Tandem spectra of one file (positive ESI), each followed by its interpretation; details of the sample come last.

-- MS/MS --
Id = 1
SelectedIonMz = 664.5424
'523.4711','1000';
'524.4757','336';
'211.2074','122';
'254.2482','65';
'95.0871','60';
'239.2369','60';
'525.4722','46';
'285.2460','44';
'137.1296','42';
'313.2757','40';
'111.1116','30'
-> Candidate ion formulas, none certain: C42H70N3O3+ 0.08. By mass alone: 95.0871 C7H11+. Retention time: 14.3 min.

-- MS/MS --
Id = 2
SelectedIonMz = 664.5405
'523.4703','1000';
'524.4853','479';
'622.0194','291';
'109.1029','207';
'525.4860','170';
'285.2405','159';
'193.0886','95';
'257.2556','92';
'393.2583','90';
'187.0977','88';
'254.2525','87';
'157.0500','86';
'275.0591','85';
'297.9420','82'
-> By mass alone: 109.1029 C8H13+. Retention time: 19.4 min.

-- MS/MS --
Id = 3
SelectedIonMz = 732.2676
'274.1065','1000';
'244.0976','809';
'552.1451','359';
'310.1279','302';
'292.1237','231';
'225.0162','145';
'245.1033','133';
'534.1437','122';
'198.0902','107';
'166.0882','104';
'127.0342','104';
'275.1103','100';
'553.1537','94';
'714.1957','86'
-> Candidate ion formulas, none certain: C39H42NO13+ 0.14; C32H46NO18+ 0.10. Retention time: 20.9 min.

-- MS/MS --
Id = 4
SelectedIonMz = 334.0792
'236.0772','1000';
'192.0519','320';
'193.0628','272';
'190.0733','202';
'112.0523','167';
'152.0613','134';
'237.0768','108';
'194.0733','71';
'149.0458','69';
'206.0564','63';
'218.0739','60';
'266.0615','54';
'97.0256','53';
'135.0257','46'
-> No annotation. Retention time: 16.1 min.

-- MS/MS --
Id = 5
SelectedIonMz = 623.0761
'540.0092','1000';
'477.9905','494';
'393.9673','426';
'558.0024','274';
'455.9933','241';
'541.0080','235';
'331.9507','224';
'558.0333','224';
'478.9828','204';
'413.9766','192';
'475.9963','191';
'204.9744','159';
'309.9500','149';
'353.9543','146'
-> Unassigned. Retention time: 13.5 min.

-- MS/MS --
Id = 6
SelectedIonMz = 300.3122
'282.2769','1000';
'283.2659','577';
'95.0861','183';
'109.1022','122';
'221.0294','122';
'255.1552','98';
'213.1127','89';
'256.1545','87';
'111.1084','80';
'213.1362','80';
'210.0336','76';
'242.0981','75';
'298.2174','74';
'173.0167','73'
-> By mass alone: 95.0861 C7H11+. Retention time: 12.2 min.

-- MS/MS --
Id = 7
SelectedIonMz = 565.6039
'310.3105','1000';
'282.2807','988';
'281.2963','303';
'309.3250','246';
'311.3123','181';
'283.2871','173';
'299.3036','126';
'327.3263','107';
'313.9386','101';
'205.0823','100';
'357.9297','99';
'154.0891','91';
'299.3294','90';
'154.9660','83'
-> Ion formula probably C37H77N2O+. (p = 0.53). Retention time: 19.6 min.
Assigned peaks: m/z 281.2963 C18H37N2+; m/z 282.2807 C18H36NO+; m/z 299.3036 C18H39N2O+; m/z 299.3294 C20H43O+; m/z 309.3250 C20H41N2+; m/z 310.3105 C20H40NO+

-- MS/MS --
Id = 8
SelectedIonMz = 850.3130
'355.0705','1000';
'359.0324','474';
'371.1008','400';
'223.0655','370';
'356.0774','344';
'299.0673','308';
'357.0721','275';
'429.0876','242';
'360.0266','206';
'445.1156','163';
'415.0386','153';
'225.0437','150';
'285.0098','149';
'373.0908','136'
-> Reads as siloxane background ion. (p = 0.95). Retention time: 13.5 min.

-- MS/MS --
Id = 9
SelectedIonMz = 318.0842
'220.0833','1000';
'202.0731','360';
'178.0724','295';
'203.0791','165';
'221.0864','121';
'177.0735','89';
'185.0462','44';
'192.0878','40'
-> Candidate ion formulas, none certain: C13H20NO4S2+ 0.35. Retention time: 18.3 min.

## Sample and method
Source given for the study: Colostethus panamansis
Instrument: maXis
Run details: setting: ventral skin; extract: ethyl acetate; medium: R2A broth
Title: 3D molecular cartography of the Panamanian rocket frog Colostethus panamansis (Dendrobatidae)
